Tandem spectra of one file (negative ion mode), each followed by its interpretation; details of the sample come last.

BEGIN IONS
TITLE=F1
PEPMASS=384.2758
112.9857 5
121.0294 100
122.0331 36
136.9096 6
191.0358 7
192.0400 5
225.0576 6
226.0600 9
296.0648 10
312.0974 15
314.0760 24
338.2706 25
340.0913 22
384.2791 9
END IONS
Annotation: Tentative composition C21H38NO5-. (p = 0.58). It comes off at 761 s. CE 30.
Peaks: 384.2791 C21H38NO5- (precursor) | 338.2706 C20H36NO3- (CH2O2 lost) | 121.0294 C7H5O2-

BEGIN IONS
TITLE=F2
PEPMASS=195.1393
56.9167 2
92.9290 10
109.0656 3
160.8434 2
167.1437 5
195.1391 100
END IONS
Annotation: C12H19O2-; most likely C12H20O2 as [M-H]-. No structure assigned. It comes off at 761 s. CE 30.

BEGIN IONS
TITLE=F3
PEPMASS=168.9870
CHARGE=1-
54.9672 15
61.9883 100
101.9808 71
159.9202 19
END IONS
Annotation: Reads as inorganic or metal-containing ion. (p = 0.65). It comes off at 763 s. CE 30.

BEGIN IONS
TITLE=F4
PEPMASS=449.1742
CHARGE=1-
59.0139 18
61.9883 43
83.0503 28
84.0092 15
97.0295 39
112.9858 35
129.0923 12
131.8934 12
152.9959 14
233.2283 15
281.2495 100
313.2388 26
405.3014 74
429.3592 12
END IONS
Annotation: Unassigned. It comes off at 764 s. CE 30.

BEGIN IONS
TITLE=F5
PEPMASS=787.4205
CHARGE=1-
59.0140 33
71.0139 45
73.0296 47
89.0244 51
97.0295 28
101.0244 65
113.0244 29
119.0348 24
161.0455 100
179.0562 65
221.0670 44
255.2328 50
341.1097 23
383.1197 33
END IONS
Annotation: Not annotated. It comes off at 764 s. CE 30.

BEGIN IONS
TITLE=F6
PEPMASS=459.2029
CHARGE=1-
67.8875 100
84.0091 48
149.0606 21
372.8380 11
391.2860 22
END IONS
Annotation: Tentative composition C25H31O8-. A better scan would help confirm this. Much of the strong signal is not assigned to this ion. It comes off at 764 s. CE 30.

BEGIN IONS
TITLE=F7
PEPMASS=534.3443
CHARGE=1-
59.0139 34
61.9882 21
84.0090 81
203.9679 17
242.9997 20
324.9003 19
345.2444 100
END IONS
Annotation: No annotation. It comes off at 764 s. CE 30.

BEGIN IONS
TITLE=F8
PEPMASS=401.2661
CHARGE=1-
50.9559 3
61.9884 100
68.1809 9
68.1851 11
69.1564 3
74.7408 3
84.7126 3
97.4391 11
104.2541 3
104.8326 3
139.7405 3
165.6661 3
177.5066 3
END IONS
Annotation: Tentative composition C20H37N2O6-. A better scan would help confirm this. (p = 0.83). It comes off at 764 s. CE 30.

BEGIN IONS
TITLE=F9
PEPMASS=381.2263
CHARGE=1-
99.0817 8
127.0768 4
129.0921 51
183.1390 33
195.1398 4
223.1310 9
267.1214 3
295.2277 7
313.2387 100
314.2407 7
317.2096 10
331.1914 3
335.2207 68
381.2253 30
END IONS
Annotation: Tentative composition C19H34NaO6-. Another ion of the same compound would help confirm this. (p = 0.85). It comes off at 765 s. CE 30.
Peaks: 381.2253 C19H34NaO6- (precursor) | 335.2207 C18H32NaO4- (CH2O2 lost) | 317.2096 C18H30NaO3- (CH2O2 + H2O lost) | 313.2387 C18H33O4- (CHNaO2 lost) | 295.2277 C18H31O3- (CH3NaO3 lost) | 223.1310 C11H20NaO3- | 183.1390 C11H19O2- | 129.0921 C7H13O2- | 99.0817 C6H11O-

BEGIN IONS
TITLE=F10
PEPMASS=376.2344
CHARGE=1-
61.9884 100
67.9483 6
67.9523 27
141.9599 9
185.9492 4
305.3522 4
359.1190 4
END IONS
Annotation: Ion formula C18H34NO7-; adduct and structure open. A better scan would help confirm this. (p = 0.93). It comes off at 765 s. CE 30.

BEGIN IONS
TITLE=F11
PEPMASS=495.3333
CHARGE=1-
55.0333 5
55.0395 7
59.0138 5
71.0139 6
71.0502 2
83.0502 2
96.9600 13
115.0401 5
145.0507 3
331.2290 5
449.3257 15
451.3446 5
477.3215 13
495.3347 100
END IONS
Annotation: Tentative composition C28H47O7-. (p = 0.51). It comes off at 765 s. CE 30.
Peaks: 495.3347 C28H47O7- (precursor) | 477.3215 C28H45O6- (H2O lost) | 451.3446 C27H47O5- (CO2 lost) | 449.3257 C27H45O5- (CH2O2 lost) | 331.2290 C21H31O3- | 145.0507 C6H9O4- | 115.0401 C5H7O3- | 83.0502 C5H7O- | 71.0502 C4H7O- | 71.0139 C3H3O2- | 59.0138 C2H3O2-

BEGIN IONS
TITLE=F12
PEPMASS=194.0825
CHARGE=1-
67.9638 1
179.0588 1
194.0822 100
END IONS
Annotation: C10H12NO3-; most likely C10H13NO3 as [M-H]-. No structure assigned. A better scan would help confirm this. (p = 0.80). It comes off at 765 s. CE 30.
Peaks: 194.0822 C10H12NO3- (precursor) | 179.0588 C9H9NO3-•

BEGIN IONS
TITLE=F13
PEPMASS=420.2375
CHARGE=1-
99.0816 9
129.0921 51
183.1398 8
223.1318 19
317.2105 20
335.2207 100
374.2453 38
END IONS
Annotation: Not annotated. It comes off at 765 s. CE 30.

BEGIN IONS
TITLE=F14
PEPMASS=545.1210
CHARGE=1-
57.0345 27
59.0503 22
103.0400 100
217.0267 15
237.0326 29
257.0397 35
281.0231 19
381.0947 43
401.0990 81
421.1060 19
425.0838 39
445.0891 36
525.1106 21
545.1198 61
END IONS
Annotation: Unassigned. It comes off at 766 s. CE 30.

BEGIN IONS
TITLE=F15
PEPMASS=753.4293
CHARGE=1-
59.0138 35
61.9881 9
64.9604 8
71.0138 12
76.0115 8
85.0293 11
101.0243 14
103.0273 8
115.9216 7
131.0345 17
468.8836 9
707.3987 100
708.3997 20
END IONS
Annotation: No confident match or formula. It comes off at 766 s. CE 30.

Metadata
MS platform: Thermo Scientific Q Exactive Plus
